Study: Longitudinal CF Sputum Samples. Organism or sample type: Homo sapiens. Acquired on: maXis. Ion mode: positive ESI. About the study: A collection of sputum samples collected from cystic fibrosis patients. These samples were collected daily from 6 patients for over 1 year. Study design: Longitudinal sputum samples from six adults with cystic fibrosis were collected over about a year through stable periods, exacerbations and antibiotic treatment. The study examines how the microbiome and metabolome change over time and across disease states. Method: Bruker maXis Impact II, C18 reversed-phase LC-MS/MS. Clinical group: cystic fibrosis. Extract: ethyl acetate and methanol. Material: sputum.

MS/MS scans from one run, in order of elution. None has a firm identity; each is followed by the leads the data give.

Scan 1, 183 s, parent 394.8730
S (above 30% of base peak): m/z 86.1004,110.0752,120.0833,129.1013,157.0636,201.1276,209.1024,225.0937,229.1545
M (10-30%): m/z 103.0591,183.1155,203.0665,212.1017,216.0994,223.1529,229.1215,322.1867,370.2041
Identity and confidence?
Not annotated.

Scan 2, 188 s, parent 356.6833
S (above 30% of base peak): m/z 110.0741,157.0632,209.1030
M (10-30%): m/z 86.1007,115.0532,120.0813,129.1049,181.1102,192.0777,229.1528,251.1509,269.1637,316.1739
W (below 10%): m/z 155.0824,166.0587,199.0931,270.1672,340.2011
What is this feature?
Small ions: 120.0813 C8H10N+.

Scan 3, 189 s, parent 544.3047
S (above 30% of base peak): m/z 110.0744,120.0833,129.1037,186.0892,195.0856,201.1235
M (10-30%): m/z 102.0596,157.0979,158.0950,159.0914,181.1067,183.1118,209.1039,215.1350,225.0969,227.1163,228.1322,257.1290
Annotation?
Small ions: 159.0914 C10H11N2+. Possible markers: 159.0914 (tryptophan immonium).

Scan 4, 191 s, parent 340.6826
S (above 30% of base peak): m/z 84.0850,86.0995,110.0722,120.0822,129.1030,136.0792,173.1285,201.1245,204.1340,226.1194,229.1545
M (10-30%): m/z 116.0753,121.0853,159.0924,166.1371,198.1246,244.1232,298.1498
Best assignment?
Small ions: 129.1030 C6H13N2O+.

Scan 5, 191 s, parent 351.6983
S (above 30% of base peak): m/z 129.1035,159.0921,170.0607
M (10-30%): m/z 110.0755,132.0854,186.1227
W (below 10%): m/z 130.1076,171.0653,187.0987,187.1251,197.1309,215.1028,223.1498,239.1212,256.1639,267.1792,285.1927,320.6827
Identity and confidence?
Small ions: 129.1035 C6H13N2O+.

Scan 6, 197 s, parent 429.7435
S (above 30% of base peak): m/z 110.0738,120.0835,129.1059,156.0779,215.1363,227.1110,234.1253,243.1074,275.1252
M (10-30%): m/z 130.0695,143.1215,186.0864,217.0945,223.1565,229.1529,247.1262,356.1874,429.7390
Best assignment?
No confident match or formula.

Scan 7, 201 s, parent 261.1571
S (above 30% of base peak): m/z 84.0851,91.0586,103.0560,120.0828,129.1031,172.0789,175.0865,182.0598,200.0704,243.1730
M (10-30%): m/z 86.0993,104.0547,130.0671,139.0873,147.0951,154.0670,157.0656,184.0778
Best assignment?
Small ions: 139.0873 C7H11N2O+, 129.1031 C6H13N2O+.

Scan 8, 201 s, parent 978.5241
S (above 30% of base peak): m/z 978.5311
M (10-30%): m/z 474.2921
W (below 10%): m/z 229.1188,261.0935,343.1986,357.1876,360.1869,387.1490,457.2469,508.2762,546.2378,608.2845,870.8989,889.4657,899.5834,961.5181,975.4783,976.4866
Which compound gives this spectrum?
Best ion formula, uncertain: C47H80NO20+. (p = 0.57).
Fragment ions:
978.5311 = C47H80NO20+ (precursor)
889.4657 = C43H71NO18+•
608.2845 = C31H44O12+•
546.2378 = C21H40NO15+
508.2762 = C23H42NO11+
474.2921 = C20H44NO11+
387.1490 = C14H27O12+
360.1869 = C13H30NO10+
357.1876 = C25H25O2+
343.1986 = C14H31O9+

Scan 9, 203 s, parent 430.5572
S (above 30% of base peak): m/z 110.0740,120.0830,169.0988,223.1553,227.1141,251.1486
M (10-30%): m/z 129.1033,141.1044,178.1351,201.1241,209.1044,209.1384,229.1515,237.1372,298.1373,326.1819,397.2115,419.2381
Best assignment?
Small ions: 129.1033 C6H13N2O+.

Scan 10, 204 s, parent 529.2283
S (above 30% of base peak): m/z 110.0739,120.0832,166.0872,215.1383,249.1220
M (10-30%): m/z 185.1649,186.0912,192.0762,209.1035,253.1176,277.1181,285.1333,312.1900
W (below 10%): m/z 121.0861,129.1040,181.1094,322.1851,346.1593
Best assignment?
Ion C26H33N4O8+, likely [M+H]+ of C26H32N4O8; structure open. This scan alone may not settle the call. (p = 0.84).
Fragment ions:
346.1593 = C14H24N3O7+
277.1181 = C14H17N2O4+
253.1176 = C12H17N2O4+
215.1383 = C10H19N2O3+
192.0762 = C9H10N3O2+
186.0912 = C12H12NO+
185.1649 = C10H21N2O+
181.1094 = C8H13N4O+
166.0872 = C9H12NO2+
Structure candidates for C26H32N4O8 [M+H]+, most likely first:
NC(Cc1ccccc1)C(=O)NC(CCC(=O)O)C(=O)NC(CO)C(=O)NC(Cc1ccccc1)C(=O)O (in silico), p=0.15
other, p=0.85

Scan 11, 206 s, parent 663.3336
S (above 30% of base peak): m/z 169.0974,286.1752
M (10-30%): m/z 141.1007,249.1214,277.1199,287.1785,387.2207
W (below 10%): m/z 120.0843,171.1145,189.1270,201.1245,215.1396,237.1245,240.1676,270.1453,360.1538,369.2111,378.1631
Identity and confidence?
Ion C31H47N6O10+, likely [M+H]+ of C31H46N6O10; structure open. (p = 0.89).
Fragment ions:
378.1631 = C13H24N5O8+
270.1453 = C12H20N3O4+
240.1676 = C7H22N5O4+
237.1245 = C12H17N2O3+
215.1396 = C10H19N2O3+
201.1245 = C9H17N2O3+
189.1270 = C13H17O+
169.0974 = C8H13N2O2+
Structure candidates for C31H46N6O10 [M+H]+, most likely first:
CC(NC(=O)C1CCCN1C(=O)C(NC(=O)C(Cc1ccccc1)NC(=O)C(N)CCC(=O)O)C(C)O)C(=O)NC(C(=O)O)C(C)C (in silico), p=0.19
other, p=0.81

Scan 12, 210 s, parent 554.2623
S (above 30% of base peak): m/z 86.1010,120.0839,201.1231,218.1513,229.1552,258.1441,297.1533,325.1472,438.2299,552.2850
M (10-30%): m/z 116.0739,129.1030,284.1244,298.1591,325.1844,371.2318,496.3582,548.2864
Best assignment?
Small ions: 129.1030 C6H13N2O+.

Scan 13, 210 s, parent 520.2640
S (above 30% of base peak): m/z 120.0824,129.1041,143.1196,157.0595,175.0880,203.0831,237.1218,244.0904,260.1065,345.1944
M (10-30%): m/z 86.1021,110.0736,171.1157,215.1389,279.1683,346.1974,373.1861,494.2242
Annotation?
Unknown.

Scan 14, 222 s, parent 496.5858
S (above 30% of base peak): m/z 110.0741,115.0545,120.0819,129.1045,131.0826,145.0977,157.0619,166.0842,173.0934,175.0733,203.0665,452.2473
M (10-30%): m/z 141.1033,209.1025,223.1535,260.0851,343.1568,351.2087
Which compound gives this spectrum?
Small ions: 141.1033 C7H13N2O+, 120.0819 C8H10N+, 115.0545 C9H7+. Possible markers: 120.0819 (phenylalanine immonium).

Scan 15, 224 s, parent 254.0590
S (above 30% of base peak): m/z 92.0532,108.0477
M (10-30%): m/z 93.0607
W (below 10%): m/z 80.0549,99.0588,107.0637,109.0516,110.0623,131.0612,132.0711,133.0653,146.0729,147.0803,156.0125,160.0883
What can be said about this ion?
Ion formula C10H12N3O3S+; adduct and structure open.
